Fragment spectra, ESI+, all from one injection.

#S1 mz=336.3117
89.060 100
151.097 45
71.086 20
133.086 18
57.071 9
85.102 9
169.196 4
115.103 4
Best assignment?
Likely Triethylene Glycol Monododecyl Ether, CCCCCCCCCCCCOCCOCCOCCO or a close isomer (C18H38O4, [M+NH4]+). Likely class: Organooxygen compounds. Confidence 0.78. RT 1149 s.
Structure candidates for C18H38O4 [M+NH4]+, most likely first: Triethylene Glycol Monododecyl Ether, CCCCCCCCCCCCOCCOCCOCCO (0.78); 2-[2-[2-(10-methylundecoxy)ethoxy]ethoxy]ethanol, CC(C)CCCCCCCCCOCCOCCOCCO (0.03); other (0.19)
Peaks: m/z 57.071 C4H9+; m/z 71.086 C5H11+; m/z 85.102 C6H13+; m/z 151.097 C6H15O4+; m/z 169.196 C12H25+

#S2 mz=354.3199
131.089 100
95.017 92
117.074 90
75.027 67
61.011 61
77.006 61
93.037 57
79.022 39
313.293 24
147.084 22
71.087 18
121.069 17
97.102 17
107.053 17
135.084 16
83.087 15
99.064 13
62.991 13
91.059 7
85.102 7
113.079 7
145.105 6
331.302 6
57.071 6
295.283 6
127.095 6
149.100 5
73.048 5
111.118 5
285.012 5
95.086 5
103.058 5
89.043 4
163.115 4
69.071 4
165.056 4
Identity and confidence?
By mass alone: 111.118 C8H15+, 97.102 C7H13+, 85.102 C6H13+. Formula: undetermined. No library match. RT 1160 s.

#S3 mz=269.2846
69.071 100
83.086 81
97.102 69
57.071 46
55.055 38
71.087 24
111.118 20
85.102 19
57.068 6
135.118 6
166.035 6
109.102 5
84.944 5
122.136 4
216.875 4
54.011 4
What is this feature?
Tentatively the lipid FOH 18:1 (C18H36O, [M+H]+). Confidence 0.56. RT 1157 s.
Peaks: m/z 55.055 C4H7+; m/z 57.071 C4H9+; m/z 69.071 C5H9+; m/z 71.087 C5H11+; m/z 83.086 C6H11+; m/z 85.102 C6H13+; m/z 97.102 C7H13+; m/z 109.102 C8H13+; m/z 111.118 C8H15+

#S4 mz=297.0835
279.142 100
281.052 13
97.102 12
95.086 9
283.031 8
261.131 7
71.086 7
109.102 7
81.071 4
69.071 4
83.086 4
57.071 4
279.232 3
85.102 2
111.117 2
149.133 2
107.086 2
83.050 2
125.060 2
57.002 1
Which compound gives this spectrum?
Likely metal adduct ion. A better scan would help confirm this. Confidence 0.78. RT 1155 s.

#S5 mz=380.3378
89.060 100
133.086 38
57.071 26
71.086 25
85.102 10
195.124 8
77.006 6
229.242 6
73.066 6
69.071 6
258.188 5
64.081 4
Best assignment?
Likely 3,6,9,12-Tetraoxatetracosan-1-ol, CCCCCCCCCCCCOCCOCCOCCOCCO or a close isomer (C20H42O5, [M+NH4]+). Likely class: Organooxygen compounds. Confidence 0.80. RT 1148 s.
Structure candidates for C20H42O5 [M+NH4]+, most likely first: 3,6,9,12-Tetraoxatetracosan-1-ol, CCCCCCCCCCCCOCCOCCOCCOCCO (0.80); 2-[2-[2-[2-(5-methylundecoxy)ethoxy]ethoxy]ethoxy]ethanol, CCCCCCC(C)CCCCOCCOCCOCCOCCO (0.05); other (0.15)
Peaks: m/z 57.071 C4H9+; m/z 69.071 C5H9+; m/z 71.086 C5H11+; m/z 73.066 C4H9O+; m/z 85.102 C6H13+; m/z 195.124 C8H19O5+

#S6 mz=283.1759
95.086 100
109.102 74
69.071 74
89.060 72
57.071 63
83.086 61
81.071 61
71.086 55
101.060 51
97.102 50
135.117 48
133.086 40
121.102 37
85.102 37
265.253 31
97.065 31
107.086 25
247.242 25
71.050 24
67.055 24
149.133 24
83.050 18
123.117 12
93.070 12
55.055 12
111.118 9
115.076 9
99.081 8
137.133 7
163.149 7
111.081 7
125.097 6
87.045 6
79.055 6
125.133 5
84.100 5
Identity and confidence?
Ion C12H27O7+, likely [M+H]+ of C12H26O7; structure open. Confidence 0.76. RT 1153 s.
Structure candidates for C12H26O7 [M+H]+, most likely first: Hexaethylene glycol, OCCOCCOCCOCCOCCOCCO (0.29); other (0.71)
Peaks: m/z 55.055 C4H7+; m/z 57.071 C4H9+; m/z 67.055 C5H7+; m/z 69.071 C5H9+; m/z 71.050 C4H7O+; m/z 71.086 C5H11+; m/z 79.055 C6H7+; m/z 81.071 C6H9+; m/z 83.050 C5H7O+; m/z 83.086 C6H11+; m/z 85.102 C6H13+; m/z 87.045 C4H7O2+; m/z 89.060 C4H9O2+; m/z 93.070 C7H9+; m/z 95.086 C7H11+; m/z 97.065 C6H9O+; m/z 97.102 C7H13+; m/z 99.081 C6H11O+; m/z 101.060 C5H9O2+; m/z 107.086 C8H11+; m/z 109.102 C8H13+; m/z 111.081 C7H11O+; m/z 111.118 C8H15+; m/z 115.076 C6H11O2+; m/z 121.102 C9H13+; m/z 123.117 C9H15+; m/z 125.097 C8H13O+; m/z 125.133 C9H17+; m/z 133.086 C6H13O3+; m/z 135.117 C10H15+; m/z 137.133 C10H17+; m/z 149.133 C11H17+

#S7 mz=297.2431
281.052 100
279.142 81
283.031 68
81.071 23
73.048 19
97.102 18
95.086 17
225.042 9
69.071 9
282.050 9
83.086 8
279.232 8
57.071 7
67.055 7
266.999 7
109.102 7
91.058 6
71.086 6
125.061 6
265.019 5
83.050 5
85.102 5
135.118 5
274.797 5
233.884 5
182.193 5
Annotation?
The ion is C18H33O3+. A better scan would help confirm this. Some main peaks are unassigned, so the spectrum may be mixed. RT 1158 s.

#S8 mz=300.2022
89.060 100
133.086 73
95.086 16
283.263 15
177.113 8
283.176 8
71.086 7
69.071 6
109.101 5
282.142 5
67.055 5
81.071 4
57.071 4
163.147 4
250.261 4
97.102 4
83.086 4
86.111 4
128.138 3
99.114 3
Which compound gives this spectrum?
[M+NH4]+ of C12H26O7, probably Hexaethylene glycol, OCCOCCOCCOCCOCCOCCO. Likely class: Organooxygen compounds. Confidence 0.90. RT 1143 s.
Structure candidates for C12H26O7 [M+NH4]+, most likely first: Hexaethylene glycol, OCCOCCOCCOCCOCCOCCO (0.90); other (0.10)
Peaks: m/z 57.071 C4H9+; m/z 67.055 C5H7+; m/z 69.071 C5H9+; m/z 71.086 C5H11+; m/z 81.071 C6H9+; m/z 89.060 C4H9O2+; m/z 95.086 C7H11+; m/z 109.101 C8H13+; m/z 133.086 C6H13O3+; m/z 283.176 C12H27O7+

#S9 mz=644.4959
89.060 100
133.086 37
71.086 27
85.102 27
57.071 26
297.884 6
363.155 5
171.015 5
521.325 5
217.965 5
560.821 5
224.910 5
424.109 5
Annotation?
[M+NH4]+ of C32H66O11; a weak lead is CCCCCCCCCCCCOCCOCCOCCOCCOCCOCCOCCOCCOCCOCCO or something close to it. Likely class: Organooxygen compounds. Confidence 0.51. RT 1147 s.
Structure candidates for C32H66O11 [M+NH4]+, most likely first: CCCCCCCCCCCCOCCOCCOCCOCCOCCOCCOCCOCCOCCOCCO (0.51); other (0.49)
Peaks: m/z 57.071 C4H9+; m/z 71.086 C5H11+; m/z 85.102 C6H13+; m/z 89.060 C4H9O2+; m/z 133.086 C6H13O3+; m/z 171.015 C3H7O8+

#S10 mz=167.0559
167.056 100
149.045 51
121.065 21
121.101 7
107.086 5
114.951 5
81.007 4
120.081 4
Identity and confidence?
Likely siloxane background ion. Confidence 0.95. RT 1156 s.

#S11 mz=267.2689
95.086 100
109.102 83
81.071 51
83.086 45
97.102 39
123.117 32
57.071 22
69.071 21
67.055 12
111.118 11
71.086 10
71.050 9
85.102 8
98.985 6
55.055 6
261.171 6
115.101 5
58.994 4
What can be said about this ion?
Tentatively the lipid FOH 18:2 (C18H34O, [M+H]+). Confidence 0.53. RT 1141 s.
Peaks: m/z 55.055 C4H7+; m/z 57.071 C4H9+; m/z 67.055 C5H7+; m/z 69.071 C5H9+; m/z 71.050 C4H7O+; m/z 71.086 C5H11+; m/z 81.071 C6H9+; m/z 83.086 C6H11+; m/z 85.102 C6H13+; m/z 95.086 C7H11+; m/z 97.102 C7H13+; m/z 109.102 C8H13+; m/z 111.118 C8H15+; m/z 123.117 C9H15+

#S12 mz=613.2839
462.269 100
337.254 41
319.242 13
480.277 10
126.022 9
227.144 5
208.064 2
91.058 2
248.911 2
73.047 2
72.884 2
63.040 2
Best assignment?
[M+NH4]+ of C26H45NO10S2; a weak lead is 3-Sulfocholyltaurine, CC(CCC(=O)NCCS(=O)(=O)O)C1CCC2C3C(O)CC4CC(OS(=O)(=O)O)CCC4(C)C3CC(O)C12C or something close to it. Likely class: Steroids and steroid derivatives. Confidence 0.52. RT 1144 s.
Structure candidates for C26H45NO10S2 [M+NH4]+, most likely first: 3-Sulfocholyltaurine, CC(CCC(=O)NCCS(=O)(=O)O)C1CCC2C3C(O)CC4CC(OS(=O)(=O)O)CCC4(C)C3CC(O)C12C (0.28); CC(CCC(=O)NCCS(=O)(=O)O)C1CCC2C3C(OS(=O)(=O)O)CC4CC(O)CCC4(C)C3CC(O)C12C (0.14); CC(CCC(=O)NCCS(=O)(=O)O)C1CCC2C3C(O)CC4CC(O)CCC4(C)C3CC(OS(=O)(=O)O)C12C (in silico) (0.03); other (0.55)
Peaks: m/z 126.022 C2H8NO3S+; m/z 227.144 C16H19O+

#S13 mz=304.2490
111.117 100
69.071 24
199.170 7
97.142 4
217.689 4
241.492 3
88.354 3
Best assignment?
[M+NH4]+ of C16H30O4, probably 2,2,4-Trimethyl-1,3-pentadienol diisobutyrate, CC(C)C(=O)OCC(C)(C)C(OC(=O)C(C)C)C(C)C. Confidence 0.88. RT 1153 s.
Structure candidates for C16H30O4 [M+NH4]+, most likely first: 2,2,4-Trimethyl-1,3-pentadienol diisobutyrate, CC(C)C(=O)OCC(C)(C)C(OC(=O)C(C)C)C(C)C (0.88); (3-butanoyloxy-2,2,4-trimethylpentyl) butanoate, CCCC(=O)OCC(C)(C)C(OC(=O)CCC)C(C)C (0.04); other (0.08)
Peaks: m/z 69.071 C5H9+; m/z 111.117 C8H15+; m/z 199.170 C12H23O2+

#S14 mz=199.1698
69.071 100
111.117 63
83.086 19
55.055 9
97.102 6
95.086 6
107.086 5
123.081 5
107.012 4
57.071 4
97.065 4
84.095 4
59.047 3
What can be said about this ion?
Ion C12H23O2+, likely [M+H]+ of C12H22O2; structure open. Confidence 0.87. RT 1156 s.
Peaks: m/z 55.055 C4H7+; m/z 57.071 C4H9+; m/z 69.071 C5H9+; m/z 83.086 C6H11+; m/z 95.086 C7H11+; m/z 97.065 C6H9O+; m/z 97.102 C7H13+; m/z 107.086 C8H11+; m/z 111.117 C8H15+

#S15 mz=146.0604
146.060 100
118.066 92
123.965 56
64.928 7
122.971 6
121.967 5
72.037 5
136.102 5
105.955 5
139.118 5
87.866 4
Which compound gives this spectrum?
The ion is C9H8NO+. Likely class: Indoles and derivatives. A better scan would help confirm this. Confidence 0.94. RT 1151 s.
Peaks: m/z 118.066 C8H8N+; m/z 146.060 C9H8NO+ (precursor)

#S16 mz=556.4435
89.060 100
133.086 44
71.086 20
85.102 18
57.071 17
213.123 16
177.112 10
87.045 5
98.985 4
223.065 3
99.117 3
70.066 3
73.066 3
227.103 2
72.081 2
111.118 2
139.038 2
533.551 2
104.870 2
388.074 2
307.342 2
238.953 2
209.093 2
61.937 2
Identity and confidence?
Likely Octaethylene glycol monododecyl ether, CCCCCCCCCCCCOCCOCCOCCOCCOCCOCCOCCOCCO or a close isomer (C28H58O9, [M+NH4]+). Likely class: Organooxygen compounds. Confidence 0.73. RT 1157 s.
Structure candidates for C28H58O9 [M+NH4]+, most likely first: Octaethylene glycol monododecyl ether, CCCCCCCCCCCCOCCOCCOCCOCCOCCOCCOCCOCCO (0.73); other (0.27)
Peaks: m/z 57.071 C4H9+; m/z 71.086 C5H11+; m/z 85.102 C6H13+; m/z 87.045 C4H7O2+; m/z 89.060 C4H9O2+; m/z 133.086 C6H13O3+; m/z 177.112 C8H17O4+

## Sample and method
Sample origin: Mus musculus
Mass spectrometer: Q-Exactive
Study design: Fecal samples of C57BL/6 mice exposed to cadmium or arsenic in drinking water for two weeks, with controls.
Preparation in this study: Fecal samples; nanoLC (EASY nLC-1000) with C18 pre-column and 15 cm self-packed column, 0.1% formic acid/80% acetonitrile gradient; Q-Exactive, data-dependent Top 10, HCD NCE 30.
Strain: C57BL/6
Medium: drinking water
Method: nanoLC Q-Exactive positive DDA
Time: 2 weeks exposure
Material: feces
Dataset: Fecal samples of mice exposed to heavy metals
